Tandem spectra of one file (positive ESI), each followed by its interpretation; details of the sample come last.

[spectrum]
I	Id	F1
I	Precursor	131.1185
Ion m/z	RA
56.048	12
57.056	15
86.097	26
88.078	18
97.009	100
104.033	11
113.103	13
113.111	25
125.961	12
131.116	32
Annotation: Neutral losses: CH3NO to 86.097. Best ion formula, uncertain: C6H15N2O+. A better scan would help confirm this. Some main peaks are unassigned, so the spectrum may be mixed. tR 6.9 min.

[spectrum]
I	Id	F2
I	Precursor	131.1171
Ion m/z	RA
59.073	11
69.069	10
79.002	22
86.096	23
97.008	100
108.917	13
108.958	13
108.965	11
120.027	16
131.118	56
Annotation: Neutral losses: CH3NO to 86.096. The ion is C6H15N2O+. A better scan would help confirm this. Some main peaks are unassigned, so the spectrum may be mixed. tR 7.0 min.

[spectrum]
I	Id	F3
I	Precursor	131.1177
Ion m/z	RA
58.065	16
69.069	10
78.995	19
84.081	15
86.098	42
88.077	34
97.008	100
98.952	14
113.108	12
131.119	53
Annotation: Neutral losses: H2O to 113.108. Likely formula C6H14N2O ([M+H]+, ion C6H15N2O+). Some main peaks are unassigned, so the spectrum may be mixed. tR 7.0 min.

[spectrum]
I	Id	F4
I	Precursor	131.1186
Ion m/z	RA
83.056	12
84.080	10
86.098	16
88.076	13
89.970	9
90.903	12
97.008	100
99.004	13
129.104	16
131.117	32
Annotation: Neutral losses: CH3NO to 86.098. Formula: undetermined. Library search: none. tR 7.0 min.

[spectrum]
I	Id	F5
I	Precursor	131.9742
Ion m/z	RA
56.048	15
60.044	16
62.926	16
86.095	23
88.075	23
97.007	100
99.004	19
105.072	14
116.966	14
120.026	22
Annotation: Formula: undetermined. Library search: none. tR 7.0 min.

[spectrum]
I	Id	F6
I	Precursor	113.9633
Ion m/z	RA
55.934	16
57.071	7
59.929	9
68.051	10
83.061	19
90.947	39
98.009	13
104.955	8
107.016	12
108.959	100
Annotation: Likely inorganic or metal-containing ion. tR 7.0 min.

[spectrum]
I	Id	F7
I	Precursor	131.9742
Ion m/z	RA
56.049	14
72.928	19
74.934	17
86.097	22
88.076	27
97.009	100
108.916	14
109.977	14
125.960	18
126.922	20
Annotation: Formula: undetermined. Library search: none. tR 7.0 min.

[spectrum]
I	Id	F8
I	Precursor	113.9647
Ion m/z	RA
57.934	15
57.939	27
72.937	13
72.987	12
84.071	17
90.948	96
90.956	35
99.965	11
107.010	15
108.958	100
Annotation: Likely inorganic or metal-containing ion. tR 7.0 min.

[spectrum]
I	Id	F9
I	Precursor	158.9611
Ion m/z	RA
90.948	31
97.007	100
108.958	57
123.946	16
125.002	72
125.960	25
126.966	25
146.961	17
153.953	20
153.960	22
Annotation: Likely inorganic or metal-containing ion. tR 7.1 min.

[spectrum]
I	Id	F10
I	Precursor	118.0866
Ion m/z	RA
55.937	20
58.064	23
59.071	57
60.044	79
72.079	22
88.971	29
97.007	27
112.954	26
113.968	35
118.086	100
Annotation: The ion is C5H12NO2+. A better scan would help confirm this. Some main peaks are unassigned, so the spectrum may be mixed. tR 7.1 min.

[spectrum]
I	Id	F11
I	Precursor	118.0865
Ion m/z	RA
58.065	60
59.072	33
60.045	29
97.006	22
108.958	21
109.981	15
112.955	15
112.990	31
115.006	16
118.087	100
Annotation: Neutral losses: C2H4O2 to 58.065. The ion is C5H12NO2+. tR 7.1 min.

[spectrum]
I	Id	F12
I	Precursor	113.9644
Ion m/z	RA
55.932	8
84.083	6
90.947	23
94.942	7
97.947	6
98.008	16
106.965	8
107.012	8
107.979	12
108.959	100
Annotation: Likely inorganic or metal-containing ion. tR 7.2 min.

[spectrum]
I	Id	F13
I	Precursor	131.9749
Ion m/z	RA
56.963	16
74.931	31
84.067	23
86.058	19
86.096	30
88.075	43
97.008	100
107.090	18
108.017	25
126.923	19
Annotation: Formula: undetermined. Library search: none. tR 7.2 min.

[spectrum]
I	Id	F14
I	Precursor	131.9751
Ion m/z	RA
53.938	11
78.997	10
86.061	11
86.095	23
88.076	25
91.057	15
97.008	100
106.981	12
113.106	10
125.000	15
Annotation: Formula: undetermined. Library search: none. tR 7.2 min.

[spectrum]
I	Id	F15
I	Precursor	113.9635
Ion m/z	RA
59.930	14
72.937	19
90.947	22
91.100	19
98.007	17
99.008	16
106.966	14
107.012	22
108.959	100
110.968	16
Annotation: Likely inorganic or metal-containing ion. tR 7.2 min.

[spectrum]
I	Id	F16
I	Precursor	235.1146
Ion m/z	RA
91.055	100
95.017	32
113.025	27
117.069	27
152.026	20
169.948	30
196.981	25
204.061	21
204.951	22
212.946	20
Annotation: Formula: undetermined. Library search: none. tR 7.2 min.

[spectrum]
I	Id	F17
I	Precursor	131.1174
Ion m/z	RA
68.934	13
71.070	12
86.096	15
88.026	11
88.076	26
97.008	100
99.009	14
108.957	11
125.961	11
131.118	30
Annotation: Neutral losses: CH3NO to 86.096. Best ion formula, uncertain: C6H15N2O+. Some main peaks are unassigned, so the spectrum may be mixed. tR 7.2 min.

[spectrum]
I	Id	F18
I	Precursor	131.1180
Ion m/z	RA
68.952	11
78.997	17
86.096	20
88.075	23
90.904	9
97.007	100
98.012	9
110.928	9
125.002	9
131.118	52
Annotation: Neutral losses: CH3NO to 86.096. Best ion formula, uncertain: C6H15N2O+. Some main peaks are unassigned, so the spectrum may be mixed. tR 7.2 min.

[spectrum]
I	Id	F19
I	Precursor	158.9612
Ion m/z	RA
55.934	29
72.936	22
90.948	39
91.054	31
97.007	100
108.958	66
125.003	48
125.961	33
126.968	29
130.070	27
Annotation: Likely inorganic or metal-containing ion. tR 7.3 min.

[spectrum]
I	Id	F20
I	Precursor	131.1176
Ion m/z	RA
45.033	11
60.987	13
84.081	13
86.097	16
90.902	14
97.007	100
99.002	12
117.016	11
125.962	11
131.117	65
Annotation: Neutral losses: CH3NO to 86.097. Best ion formula, uncertain: C6H15N2O+. Some main peaks are unassigned, so the spectrum may be mixed. tR 7.3 min.

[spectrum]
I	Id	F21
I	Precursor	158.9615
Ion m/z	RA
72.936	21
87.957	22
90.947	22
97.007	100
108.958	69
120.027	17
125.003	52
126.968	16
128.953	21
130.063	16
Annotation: Likely inorganic or metal-containing ion. tR 7.3 min.

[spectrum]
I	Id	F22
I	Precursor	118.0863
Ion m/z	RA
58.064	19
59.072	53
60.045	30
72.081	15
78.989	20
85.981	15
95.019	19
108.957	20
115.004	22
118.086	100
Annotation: Neutral losses: CH2O2 to 72.081, C2H4O2 to 58.064. The ion is C5H12NO2+. tR 7.3 min.

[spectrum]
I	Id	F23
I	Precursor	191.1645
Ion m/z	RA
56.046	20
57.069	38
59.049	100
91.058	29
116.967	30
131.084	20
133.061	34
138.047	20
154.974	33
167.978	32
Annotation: Best ion formula, uncertain: C10H23O3+. A better scan would help confirm this. Some main peaks are unassigned, so the spectrum may be mixed. tR 7.4 min.

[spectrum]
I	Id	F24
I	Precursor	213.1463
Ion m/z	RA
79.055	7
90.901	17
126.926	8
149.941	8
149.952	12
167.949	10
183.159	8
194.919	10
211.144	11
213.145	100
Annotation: Formula: undetermined. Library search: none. tR 7.4 min.

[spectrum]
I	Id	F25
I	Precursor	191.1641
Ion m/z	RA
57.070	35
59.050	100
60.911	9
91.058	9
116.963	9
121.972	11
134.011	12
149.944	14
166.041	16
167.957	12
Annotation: Likely formula C10H22O3 ([M+H]+, ion C10H23O3+). tR 7.4 min.
Chance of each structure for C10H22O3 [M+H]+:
5% 1-(1-butoxypropan-2-yloxy)propan-2-ol, CCCCOCC(C)OCC(C)O
4% 3-(3-butoxypropoxy)propan-1-ol, CCCCOCCCOCCCO (in silico)
3% 1-[2-(1-ethoxyethoxy)ethoxy]butane, CCCCOCCOC(C)OCC
88% not listed

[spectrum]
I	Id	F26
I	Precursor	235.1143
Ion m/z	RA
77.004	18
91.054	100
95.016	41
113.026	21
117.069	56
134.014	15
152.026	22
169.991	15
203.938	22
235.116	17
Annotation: Formula: undetermined. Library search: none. tR 7.4 min.

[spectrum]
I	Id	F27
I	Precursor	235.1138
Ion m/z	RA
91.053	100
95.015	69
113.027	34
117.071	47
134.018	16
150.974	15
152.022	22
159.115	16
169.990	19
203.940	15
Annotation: Formula: undetermined. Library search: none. tR 7.4 min.

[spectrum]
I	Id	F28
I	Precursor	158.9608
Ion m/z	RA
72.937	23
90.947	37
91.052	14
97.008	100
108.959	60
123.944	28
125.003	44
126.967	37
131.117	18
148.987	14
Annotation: Likely inorganic or metal-containing ion. A better scan would help confirm this. tR 7.4 min.

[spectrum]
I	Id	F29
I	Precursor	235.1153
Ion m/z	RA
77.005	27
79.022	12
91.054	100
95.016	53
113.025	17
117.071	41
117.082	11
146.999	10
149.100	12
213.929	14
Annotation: Formula: undetermined. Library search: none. tR 7.5 min.

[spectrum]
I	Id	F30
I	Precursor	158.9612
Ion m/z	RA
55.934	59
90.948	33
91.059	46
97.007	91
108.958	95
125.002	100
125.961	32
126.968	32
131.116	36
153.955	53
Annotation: Likely inorganic or metal-containing ion. A better scan would help confirm this. tR 7.5 min.

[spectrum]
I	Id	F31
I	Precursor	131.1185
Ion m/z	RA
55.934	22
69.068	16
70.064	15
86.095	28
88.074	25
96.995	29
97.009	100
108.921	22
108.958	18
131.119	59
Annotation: Formula: undetermined. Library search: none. tR 7.5 min.

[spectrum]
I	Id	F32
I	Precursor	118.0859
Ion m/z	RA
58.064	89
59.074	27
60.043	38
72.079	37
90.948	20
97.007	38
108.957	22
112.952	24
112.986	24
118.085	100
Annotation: Neutral losses: C2H4O2 to 58.064. The ion is C5H12NO2+. tR 7.5 min.

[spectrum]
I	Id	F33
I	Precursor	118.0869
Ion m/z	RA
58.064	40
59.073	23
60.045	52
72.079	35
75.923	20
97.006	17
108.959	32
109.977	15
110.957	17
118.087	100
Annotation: Formula: undetermined. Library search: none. tR 7.6 min.

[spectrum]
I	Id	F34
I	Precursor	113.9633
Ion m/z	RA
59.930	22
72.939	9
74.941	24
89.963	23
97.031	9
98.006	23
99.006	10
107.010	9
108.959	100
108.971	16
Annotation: Likely inorganic or metal-containing ion. tR 7.6 min.

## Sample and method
Acquired on: UHPLC-ESI-MS qTof
Run type: blank
Title: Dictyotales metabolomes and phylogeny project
